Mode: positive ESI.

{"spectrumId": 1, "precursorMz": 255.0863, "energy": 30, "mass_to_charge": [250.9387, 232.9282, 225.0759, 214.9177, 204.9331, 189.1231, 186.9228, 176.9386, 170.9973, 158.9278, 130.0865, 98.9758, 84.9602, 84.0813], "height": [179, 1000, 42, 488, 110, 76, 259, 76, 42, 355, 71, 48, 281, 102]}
Fragments with one fitting formula: 84.0813 C5H10N+. RT 11.2 min.

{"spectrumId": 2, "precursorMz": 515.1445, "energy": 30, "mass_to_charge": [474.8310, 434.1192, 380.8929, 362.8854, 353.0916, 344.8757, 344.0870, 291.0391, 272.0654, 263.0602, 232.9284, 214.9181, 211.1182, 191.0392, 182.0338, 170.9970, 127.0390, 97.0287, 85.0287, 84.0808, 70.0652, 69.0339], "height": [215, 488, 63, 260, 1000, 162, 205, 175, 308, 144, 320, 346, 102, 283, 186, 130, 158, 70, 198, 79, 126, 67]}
Mass differences fit C6H10O5 to 353.0916, C12H20O10 to 191.0392. Fragments with one fitting formula: 127.0390 C6H7O3+, 97.0287 C5H5O2+, 85.0287 C4H5O2+, 84.0808 C5H10N+, 70.0652 C4H8N+, 69.0339 C4H5O+. RT 11.3 min.

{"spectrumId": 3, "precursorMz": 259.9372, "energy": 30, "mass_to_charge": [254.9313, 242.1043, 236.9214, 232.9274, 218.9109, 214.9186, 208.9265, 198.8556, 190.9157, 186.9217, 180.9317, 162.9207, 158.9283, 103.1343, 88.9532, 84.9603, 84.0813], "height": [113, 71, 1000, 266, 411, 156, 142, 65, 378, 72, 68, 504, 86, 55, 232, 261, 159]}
Likely inorganic or metal-containing ion. RT 11.3 min.

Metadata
Instrument: Thermo Q Exactive HF hybrid Orbitrap
Study design: Mice of the genetically resistant CBA/J strain were switched for two days to a free L-amino acid diet, a casein diet or vivarium chow, without infection. Small intestinal content metabolomics asks how dietary amino acids change the gut metabolome that supports Salmonella Typhimurium colonization.
Run type: pooled QC
Run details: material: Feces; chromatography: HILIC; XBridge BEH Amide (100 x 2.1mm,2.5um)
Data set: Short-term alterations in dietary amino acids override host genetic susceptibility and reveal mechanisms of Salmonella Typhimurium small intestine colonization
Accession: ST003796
